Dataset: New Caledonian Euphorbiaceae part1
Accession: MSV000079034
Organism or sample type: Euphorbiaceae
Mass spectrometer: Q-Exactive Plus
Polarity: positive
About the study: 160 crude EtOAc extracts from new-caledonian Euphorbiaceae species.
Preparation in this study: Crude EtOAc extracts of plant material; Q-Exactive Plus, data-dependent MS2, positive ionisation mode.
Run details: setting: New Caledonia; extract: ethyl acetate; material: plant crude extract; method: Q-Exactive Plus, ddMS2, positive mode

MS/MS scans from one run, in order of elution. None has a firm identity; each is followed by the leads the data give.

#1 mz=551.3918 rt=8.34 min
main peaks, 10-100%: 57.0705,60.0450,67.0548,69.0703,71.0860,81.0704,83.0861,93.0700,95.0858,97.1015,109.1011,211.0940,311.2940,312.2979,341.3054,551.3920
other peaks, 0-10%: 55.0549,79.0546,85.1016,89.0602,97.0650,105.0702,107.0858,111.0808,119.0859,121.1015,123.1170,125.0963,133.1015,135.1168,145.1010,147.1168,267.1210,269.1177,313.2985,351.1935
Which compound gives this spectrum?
Fragments with one fitting formula: 147.1168 C11H15+, 145.1010 C11H13+, 135.1168 C10H15+, 133.1015 C10H13+, 123.1170 C9H15+, 121.1015 C9H13+, 119.0859 C9H11+, 109.1011 C8H13+, 107.0858 C8H11+, 105.0702 C8H9+, 97.1015 C7H13+, 95.0858 C7H11+, 93.0700 C7H9+, 89.0602 C4H9O2+, 85.1016 C6H13+, 83.0861 C6H11+, 81.0704 C6H9+, 79.0546 C6H7+, 71.0860 C5H11+, 69.0703 C5H9+, 67.0548 C5H7+, 60.0450 C2H6NO+, 57.0705 C4H9+, 55.0549 C4H7+.

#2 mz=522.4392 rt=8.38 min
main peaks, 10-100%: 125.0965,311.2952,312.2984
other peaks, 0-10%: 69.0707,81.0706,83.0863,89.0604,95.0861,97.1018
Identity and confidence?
Fragments with one fitting formula: 125.0965 C8H13O+, 97.1018 C7H13+, 81.0706 C6H9+.

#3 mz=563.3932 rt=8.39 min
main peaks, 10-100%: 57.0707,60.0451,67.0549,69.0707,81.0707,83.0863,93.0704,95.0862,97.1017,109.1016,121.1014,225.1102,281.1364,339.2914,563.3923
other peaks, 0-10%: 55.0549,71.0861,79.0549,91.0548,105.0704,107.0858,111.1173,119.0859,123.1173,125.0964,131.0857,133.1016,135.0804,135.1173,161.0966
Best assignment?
Fragments with one fitting formula: 135.1173 C10H15+, 133.1016 C10H13+, 123.1173 C9H15+, 121.1014 C9H13+, 119.0859 C9H11+, 111.1173 C8H15+, 109.1016 C8H13+, 107.0858 C8H11+, 105.0704 C8H9+, 97.1017 C7H13+, 95.0862 C7H11+, 93.0704 C7H9+, 91.0548 C7H7+, 83.0863 C6H11+, 81.0707 C6H9+, 79.0549 C6H7+, 71.0861 C5H11+, 69.0707 C5H9+, 67.0549 C5H7+, 60.0451 C2H6NO+, 57.0707 C4H9+, 55.0549 C4H7+.

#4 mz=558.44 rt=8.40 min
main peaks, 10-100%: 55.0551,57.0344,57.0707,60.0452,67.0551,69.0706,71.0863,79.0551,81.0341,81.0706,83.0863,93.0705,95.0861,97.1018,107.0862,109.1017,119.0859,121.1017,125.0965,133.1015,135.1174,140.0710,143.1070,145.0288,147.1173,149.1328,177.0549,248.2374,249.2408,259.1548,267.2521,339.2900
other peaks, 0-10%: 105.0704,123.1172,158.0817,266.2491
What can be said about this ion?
Fragments with one fitting formula: 158.0817 C7H12NO3+, 149.1328 C11H17+, 147.1173 C11H15+, 135.1174 C10H15+, 133.1015 C10H13+, 125.0965 C8H13O+, 123.1172 C9H15+, 121.1017 C9H13+, 119.0859 C9H11+, 109.1017 C8H13+, 107.0862 C8H11+, 105.0704 C8H9+, 97.1018 C7H13+, 95.0861 C7H11+, 93.0705 C7H9+, 83.0863 C6H11+, 81.0706 C6H9+, 81.0341 C5H5O+, 79.0551 C6H7+, 71.0863 C5H11+, 69.0706 C5H9+, 67.0551 C5H7+, 60.0452 C2H6NO+, 57.0707 C4H9+, 57.0344 C3H5O+, 55.0551 C4H7+.

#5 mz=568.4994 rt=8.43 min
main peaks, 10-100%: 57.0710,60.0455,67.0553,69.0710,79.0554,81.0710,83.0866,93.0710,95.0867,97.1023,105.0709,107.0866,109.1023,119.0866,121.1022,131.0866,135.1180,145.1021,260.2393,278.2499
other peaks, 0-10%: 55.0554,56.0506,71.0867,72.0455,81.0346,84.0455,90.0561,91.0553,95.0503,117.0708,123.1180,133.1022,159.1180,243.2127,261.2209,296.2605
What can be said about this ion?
Fragments with one fitting formula: 159.1180 C12H15+, 145.1021 C11H13+, 135.1180 C10H15+, 133.1022 C10H13+, 131.0866 C10H11+, 123.1180 C9H15+, 121.1022 C9H13+, 119.0866 C9H11+, 117.0708 C9H9+, 109.1023 C8H13+, 107.0866 C8H11+, 105.0709 C8H9+, 97.1023 C7H13+, 95.0867 C7H11+, 95.0503 C6H7O+, 93.0710 C7H9+, 91.0553 C7H7+, 90.0561 C3H8NO2+, 84.0455 C4H6NO+, 83.0866 C6H11+, 81.0710 C6H9+, 81.0346 C5H5O+, 79.0554 C6H7+, 69.0710 C5H9+, 67.0553 C5H7+.

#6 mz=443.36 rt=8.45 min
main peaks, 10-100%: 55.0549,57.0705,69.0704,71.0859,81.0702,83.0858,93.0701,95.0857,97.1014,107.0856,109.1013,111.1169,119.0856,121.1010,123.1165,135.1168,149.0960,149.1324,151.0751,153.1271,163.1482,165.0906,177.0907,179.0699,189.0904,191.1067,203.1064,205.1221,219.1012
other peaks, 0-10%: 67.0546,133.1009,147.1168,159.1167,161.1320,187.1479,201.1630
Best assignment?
Fragments with one fitting formula: 163.1482 C12H19+, 161.1320 C12H17+, 159.1167 C12H15+, 149.1324 C11H17+, 147.1168 C11H15+, 135.1168 C10H15+, 133.1009 C10H13+, 123.1165 C9H15+, 121.1010 C9H13+, 119.0856 C9H11+, 111.1169 C8H15+, 109.1013 C8H13+, 107.0856 C8H11+, 97.1014 C7H13+, 95.0857 C7H11+, 93.0701 C7H9+, 83.0858 C6H11+, 81.0702 C6H9+, 71.0859 C5H11+, 69.0704 C5H9+, 67.0546 C5H7+, 57.0705 C4H9+, 55.0549 C4H7+.

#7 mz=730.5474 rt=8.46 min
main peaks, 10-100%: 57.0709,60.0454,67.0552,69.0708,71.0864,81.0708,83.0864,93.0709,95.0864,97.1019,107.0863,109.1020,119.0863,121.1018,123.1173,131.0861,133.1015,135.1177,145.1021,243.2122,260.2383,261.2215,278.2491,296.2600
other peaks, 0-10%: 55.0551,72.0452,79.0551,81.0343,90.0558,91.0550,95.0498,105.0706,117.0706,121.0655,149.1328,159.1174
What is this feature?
Fragments with one fitting formula: 159.1174 C12H15+, 149.1328 C11H17+, 145.1021 C11H13+, 135.1177 C10H15+, 133.1015 C10H13+, 131.0861 C10H11+, 123.1173 C9H15+, 121.1018 C9H13+, 121.0655 C8H9O+, 119.0863 C9H11+, 117.0706 C9H9+, 109.1020 C8H13+, 107.0863 C8H11+, 105.0706 C8H9+, 97.1019 C7H13+, 95.0864 C7H11+, 95.0498 C6H7O+, 93.0709 C7H9+, 91.0550 C7H7+, 90.0558 C3H8NO2+, 83.0864 C6H11+, 81.0708 C6H9+, 81.0343 C5H5O+, 79.0551 C6H7+, 72.0452 C3H6NO+, 71.0864 C5H11+, 69.0708 C5H9+, 67.0552 C5H7+, 60.0454 C2H6NO+, 57.0709 C4H9+, 55.0551 C4H7+.

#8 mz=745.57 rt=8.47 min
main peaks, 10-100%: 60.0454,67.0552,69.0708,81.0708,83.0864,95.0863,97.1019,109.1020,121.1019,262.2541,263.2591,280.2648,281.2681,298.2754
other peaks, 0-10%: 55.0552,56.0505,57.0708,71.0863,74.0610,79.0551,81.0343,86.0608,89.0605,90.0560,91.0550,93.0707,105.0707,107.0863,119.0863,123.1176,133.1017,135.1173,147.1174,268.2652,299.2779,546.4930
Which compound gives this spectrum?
Fragments with one fitting formula: 147.1174 C11H15+, 135.1173 C10H15+, 133.1017 C10H13+, 123.1176 C9H15+, 121.1019 C9H13+, 119.0863 C9H11+, 109.1020 C8H13+, 107.0863 C8H11+, 97.1019 C7H13+, 95.0863 C7H11+, 93.0707 C7H9+, 91.0550 C7H7+, 89.0605 C4H9O2+, 83.0864 C6H11+, 81.0708 C6H9+, 79.0551 C6H7+, 74.0610 C3H8NO+, 69.0708 C5H9+, 67.0552 C5H7+, 60.0454 C2H6NO+, 57.0708 C4H9+, 56.0505 C3H6N+, 55.0552 C4H7+.

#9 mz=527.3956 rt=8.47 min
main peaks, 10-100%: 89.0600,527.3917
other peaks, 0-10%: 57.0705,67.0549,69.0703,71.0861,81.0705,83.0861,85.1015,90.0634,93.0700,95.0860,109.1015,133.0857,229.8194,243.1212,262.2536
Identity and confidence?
Fragments with one fitting formula: 109.1015 C8H13+, 95.0860 C7H11+, 93.0700 C7H9+, 89.0600 C4H9O2+, 85.1015 C6H13+, 83.0861 C6H11+, 81.0705 C6H9+, 71.0861 C5H11+, 69.0703 C5H9+, 57.0705 C4H9+.

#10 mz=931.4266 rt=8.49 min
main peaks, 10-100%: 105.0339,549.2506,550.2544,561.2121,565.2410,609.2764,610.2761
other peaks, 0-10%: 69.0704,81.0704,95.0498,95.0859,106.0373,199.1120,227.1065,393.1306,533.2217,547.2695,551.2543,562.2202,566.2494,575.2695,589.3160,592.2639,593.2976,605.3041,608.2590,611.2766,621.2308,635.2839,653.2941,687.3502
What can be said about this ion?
Fragments with one fitting formula: 95.0859 C7H11+, 95.0498 C6H7O+, 69.0704 C5H9+.

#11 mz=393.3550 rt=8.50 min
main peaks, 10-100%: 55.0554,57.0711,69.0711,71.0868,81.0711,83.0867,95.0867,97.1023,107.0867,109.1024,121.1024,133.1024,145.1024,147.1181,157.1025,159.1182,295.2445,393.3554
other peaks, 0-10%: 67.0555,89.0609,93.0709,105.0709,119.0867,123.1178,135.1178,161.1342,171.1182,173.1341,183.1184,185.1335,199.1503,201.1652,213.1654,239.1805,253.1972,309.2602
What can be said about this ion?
Fragments with one fitting formula: 171.1182 C13H15+, 157.1025 C12H13+, 147.1181 C11H15+, 145.1024 C11H13+, 135.1178 C10H15+, 133.1024 C10H13+, 123.1178 C9H15+, 121.1024 C9H13+, 119.0867 C9H11+, 107.0867 C8H11+, 105.0709 C8H9+, 97.1023 C7H13+, 93.0709 C7H9+.

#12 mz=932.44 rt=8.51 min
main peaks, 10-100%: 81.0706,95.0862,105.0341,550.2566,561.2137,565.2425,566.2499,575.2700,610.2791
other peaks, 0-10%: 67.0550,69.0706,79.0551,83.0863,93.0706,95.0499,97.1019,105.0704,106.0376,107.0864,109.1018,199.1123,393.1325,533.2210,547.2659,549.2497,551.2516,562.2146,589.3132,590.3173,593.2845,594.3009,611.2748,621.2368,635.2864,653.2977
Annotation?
Fragments with one fitting formula: 109.1018 C8H13+, 97.1019 C7H13+, 95.0862 C7H11+, 95.0499 C6H7O+, 93.0706 C7H9+, 83.0863 C6H11+, 81.0706 C6H9+, 79.0551 C6H7+, 69.0706 C5H9+, 67.0550 C5H7+.

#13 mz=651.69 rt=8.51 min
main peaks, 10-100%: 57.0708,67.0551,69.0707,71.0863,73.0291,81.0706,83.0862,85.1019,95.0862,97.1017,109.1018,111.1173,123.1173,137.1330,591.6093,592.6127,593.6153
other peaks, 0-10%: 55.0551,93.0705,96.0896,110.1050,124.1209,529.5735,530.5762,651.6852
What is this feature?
Fragments with one fitting formula: 137.1330 C10H17+, 123.1173 C9H15+, 111.1173 C8H15+, 109.1018 C8H13+, 97.1017 C7H13+, 95.0862 C7H11+, 85.1019 C6H13+, 83.0862 C6H11+, 81.0706 C6H9+, 73.0291 C3H5O2+, 71.0863 C5H11+, 69.0707 C5H9+, 67.0551 C5H7+, 57.0708 C4H9+, 55.0551 C4H7+.

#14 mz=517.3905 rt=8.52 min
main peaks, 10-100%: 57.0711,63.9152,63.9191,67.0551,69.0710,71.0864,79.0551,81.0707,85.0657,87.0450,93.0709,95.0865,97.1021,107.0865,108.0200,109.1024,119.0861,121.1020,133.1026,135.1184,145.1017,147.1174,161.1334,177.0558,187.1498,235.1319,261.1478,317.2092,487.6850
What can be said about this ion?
Fragments with one fitting formula: 161.1334 C12H17+, 147.1174 C11H15+, 145.1017 C11H13+, 121.1020 C9H13+, 119.0861 C9H11+, 107.0865 C8H11+, 97.1021 C7H13+, 95.0865 C7H11+, 93.0709 C7H9+, 87.0450 C4H7O2+, 85.0657 C5H9O+, 81.0707 C6H9+, 79.0551 C6H7+, 71.0864 C5H11+, 69.0710 C5H9+, 67.0551 C5H7+.

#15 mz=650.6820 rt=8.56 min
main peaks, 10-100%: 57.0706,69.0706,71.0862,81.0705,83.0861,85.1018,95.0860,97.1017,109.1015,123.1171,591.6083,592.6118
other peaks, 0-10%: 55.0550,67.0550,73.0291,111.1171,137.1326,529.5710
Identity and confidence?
Fragments with one fitting formula: 137.1326 C10H17+, 123.1171 C9H15+, 111.1171 C8H15+, 109.1015 C8H13+, 97.1017 C7H13+, 95.0860 C7H11+, 85.1018 C6H13+, 83.0861 C6H11+, 81.0705 C6H9+, 73.0291 C3H5O2+, 71.0862 C5H11+, 69.0706 C5H9+, 67.0550 C5H7+, 57.0706 C4H9+.

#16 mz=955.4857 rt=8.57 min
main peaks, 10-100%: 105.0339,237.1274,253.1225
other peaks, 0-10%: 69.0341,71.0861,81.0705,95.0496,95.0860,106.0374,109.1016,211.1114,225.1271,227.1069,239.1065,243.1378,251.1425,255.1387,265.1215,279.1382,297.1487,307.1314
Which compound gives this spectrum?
Fragments with one fitting formula: 95.0860 C7H11+, 95.0496 C6H7O+, 81.0705 C6H9+, 71.0861 C5H11+.
